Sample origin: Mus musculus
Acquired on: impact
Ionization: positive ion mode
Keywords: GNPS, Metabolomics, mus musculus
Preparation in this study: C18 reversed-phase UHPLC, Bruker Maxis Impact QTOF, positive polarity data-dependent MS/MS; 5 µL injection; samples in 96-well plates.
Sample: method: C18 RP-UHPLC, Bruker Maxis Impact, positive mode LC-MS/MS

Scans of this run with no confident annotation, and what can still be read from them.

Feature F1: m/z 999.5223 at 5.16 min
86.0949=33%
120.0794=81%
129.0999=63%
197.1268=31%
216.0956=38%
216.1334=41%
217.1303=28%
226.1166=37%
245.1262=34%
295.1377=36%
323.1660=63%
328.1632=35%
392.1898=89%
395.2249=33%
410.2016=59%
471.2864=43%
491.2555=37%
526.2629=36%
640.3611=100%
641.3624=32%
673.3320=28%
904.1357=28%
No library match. No formula scored well. Fragments with one fitting formula: 86.0949 C5H12N+.

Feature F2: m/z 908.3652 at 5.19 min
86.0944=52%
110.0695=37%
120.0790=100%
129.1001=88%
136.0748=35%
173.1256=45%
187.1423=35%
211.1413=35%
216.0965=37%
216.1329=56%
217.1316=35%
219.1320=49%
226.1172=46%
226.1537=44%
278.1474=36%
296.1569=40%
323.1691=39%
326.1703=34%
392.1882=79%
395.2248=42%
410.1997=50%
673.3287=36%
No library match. No formula scored well. Fragments with one fitting formula: 86.0944 C5H12N+.

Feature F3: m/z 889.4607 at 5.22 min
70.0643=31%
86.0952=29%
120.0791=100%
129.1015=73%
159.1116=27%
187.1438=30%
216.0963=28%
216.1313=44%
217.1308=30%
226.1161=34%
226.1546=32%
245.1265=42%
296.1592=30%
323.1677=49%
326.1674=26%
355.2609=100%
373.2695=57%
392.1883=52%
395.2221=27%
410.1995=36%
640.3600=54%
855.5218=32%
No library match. No formula scored well. Fragments with one fitting formula: 86.0952 C5H12N+, 70.0643 C4H8N+.

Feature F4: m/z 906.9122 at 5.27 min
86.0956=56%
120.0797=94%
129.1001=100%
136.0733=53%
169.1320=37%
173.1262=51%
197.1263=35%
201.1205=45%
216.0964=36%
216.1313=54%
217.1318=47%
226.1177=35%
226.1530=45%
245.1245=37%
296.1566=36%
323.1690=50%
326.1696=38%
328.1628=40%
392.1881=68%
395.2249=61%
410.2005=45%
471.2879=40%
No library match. No formula scored well. Fragments with one fitting formula: 86.0956 C5H12N+.

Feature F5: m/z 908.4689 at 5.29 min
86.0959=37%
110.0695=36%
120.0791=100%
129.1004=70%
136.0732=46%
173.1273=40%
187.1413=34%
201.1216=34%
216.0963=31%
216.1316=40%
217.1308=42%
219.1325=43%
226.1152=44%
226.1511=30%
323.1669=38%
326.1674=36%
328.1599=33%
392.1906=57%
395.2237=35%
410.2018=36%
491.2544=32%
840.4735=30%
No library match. No formula scored well. Fragments with one fitting formula: 86.0959 C5H12N+.

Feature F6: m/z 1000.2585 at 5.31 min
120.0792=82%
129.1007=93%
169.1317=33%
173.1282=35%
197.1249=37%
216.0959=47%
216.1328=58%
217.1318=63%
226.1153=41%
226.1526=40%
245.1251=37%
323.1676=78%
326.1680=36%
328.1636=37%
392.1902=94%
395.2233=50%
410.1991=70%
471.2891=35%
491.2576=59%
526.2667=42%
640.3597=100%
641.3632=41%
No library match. No formula scored well.

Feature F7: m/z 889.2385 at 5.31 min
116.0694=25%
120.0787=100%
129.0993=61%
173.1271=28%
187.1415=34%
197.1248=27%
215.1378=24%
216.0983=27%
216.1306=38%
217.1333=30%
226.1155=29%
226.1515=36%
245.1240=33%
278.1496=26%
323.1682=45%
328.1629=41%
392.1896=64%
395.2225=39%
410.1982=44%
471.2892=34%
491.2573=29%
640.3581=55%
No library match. No formula scored well. Fragments with one fitting formula: 116.0694 C5H10NO2+.

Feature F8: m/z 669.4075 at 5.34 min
149.0729=20% = C5H13N2OS+
261.1237=8%
319.2403=6%
337.2502=20%
338.2523=5%
355.2602=5%
408.2857=5%
409.2895=4%
485.3137=18%
486.3178=8%
503.3220=30%
504.3286=9%
521.3351=36%
522.3383=14%
539.3472=100%
540.3478=31%
541.3461=6%
615.3862=4%
633.3840=12% = C35H57N2O6S+
634.3934=4%
651.3987=23% = C35H59N2O7S+
652.4040=9%
Ion C35H61N2O8S+, likely [M+H]+ of C35H60N2O8S; structure open.
Chance of each structure for C35H60N2O8S [M+H]+: CC(CCC(=O)SCCNC(=O)CCNC(=O)C(O)C(C)(C)CO)C1CCC2C3C(O)CC4CC(O)CCC4(C)C3CC(O)C12C (in silico): 0.17; something else: 0.83

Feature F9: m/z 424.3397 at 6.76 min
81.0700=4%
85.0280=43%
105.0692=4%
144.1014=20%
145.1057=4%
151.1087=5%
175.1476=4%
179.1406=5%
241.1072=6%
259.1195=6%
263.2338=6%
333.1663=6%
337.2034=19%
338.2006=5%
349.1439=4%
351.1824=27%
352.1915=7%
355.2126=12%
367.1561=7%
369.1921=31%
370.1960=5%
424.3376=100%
Best ion formula, uncertain: C25H46NO4+.

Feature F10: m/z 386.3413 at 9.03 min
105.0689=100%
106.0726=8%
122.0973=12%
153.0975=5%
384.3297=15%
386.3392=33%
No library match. Formula candidates: C26H44NO+, score 0.10. Fragments with one fitting formula: 105.0689 C8H9+.

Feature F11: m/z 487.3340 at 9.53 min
172.1327=6%
207.0997=6%
229.1369=5%
263.0816=20%
264.0889=5%
313.2669=5%
319.1449=48% = C18H24O3P+
320.1476=13%
375.2072=100% = C22H32O3P+
376.2114=36%
431.2677=23% = C26H40O3P+
487.3284=7% = precursor
Ion C30H48O3P+, likely [M+H]+ of C30H47O3P; structure open. Likely class: Benzene and substituted derivatives.
Chance of each structure for C30H47O3P [M+H]+: CCP(=O)(Oc1ccc(C(C)(C)C)cc1C(C)(C)C)Oc1ccc(C(C)(C)C)cc1C(C)(C)C (in silico): 0.13; bis(2,4-ditert-butylphenyl) ethyl phosphite, CCOP(Oc1ccc(C(C)(C)C)cc1C(C)(C)C)Oc1ccc(C(C)(C)C)cc1C(C)(C)C: 0.06; bis(2,4-ditert-butyl-6-methylphenyl) hydrogen phosphite, Cc1cc(C(C)(C)C)cc(C(C)(C)C)c1OP(O)Oc1c(C)cc(C(C)(C)C)cc1C(C)(C)C: 0.04; something else: 0.77

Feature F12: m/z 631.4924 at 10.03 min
99.0798=17% = C6H11O+
119.0843=7% = C9H11+
135.1167=15% = C10H15+
147.1176=13%
149.1318=11% = C11H17+
151.1120=22%
161.1319=19% = C12H17+
163.1132=10%
179.1424=43% = C12H19O+
180.1459=8%
221.1524=7% = C14H21O2+
241.1944=11% = C18H25+
259.2043=8% = C18H27O+
277.2160=100% = C18H29O2+
278.2186=19%
295.2261=15% = C18H31O3+
337.2737=51% = C21H37O3+
338.2764=18%
351.2516=69% = C21H35O4+
352.2553=17%
613.4831=54%
614.4893=26%
Best ion formula, uncertain: C39H67O6+.

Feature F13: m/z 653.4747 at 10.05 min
317.2077=19%
318.2083=7%
337.2724=4% = C21H37O3+
373.2325=10%
374.2398=3%
651.4584=3%
653.4730=100% = precursor
Best ion formula, uncertain: C39H66NaO6+.

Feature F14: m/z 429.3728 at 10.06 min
109.1012=3%
135.0798=7% = C9H11O+
137.0964=7%
149.0945=18% = C10H13O+
161.0958=3%
163.1117=18% = C11H15O+
165.0903=100% = C10H13O2+
166.0950=16%
175.1108=6% = C12H15O+
177.0907=24% = C11H13O2+
177.1290=4%
187.1113=5% = C13H15O+
189.1293=4%
191.1055=20% = C12H15O2+
203.1028=3%
205.1220=17% = C13H17O2+
206.1178=4%
219.1365=14% = C14H19O2+
233.1510=5% = C15H21O2+
261.1859=3%
275.1989=3%
429.3721=18% = precursor
Best ion formula, uncertain: C29H49O2+. A better scan would help confirm this.
Chance of each structure for C29H48O2 [M+H]+: C=C(C)CCCC(C)CCCC(C)CCCC1(C)CCc2c(C)c(O)c(C)c(C)c2O1: 0.30; C=C(C)C(CCC(C)CCCC(C)C)CCC1(C)CCc2c(C)c(O)c(C)c(C)c2O1: 0.03; something else: 0.67

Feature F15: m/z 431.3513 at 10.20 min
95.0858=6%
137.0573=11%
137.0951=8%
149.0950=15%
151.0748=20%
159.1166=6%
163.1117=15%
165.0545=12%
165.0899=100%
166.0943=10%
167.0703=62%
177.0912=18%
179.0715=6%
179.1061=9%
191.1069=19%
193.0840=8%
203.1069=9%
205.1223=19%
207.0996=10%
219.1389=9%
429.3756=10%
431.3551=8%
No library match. Formula candidates: C25H51O3S+, score 0.24. Fragments with one fitting formula: 95.0858 C7H11+.
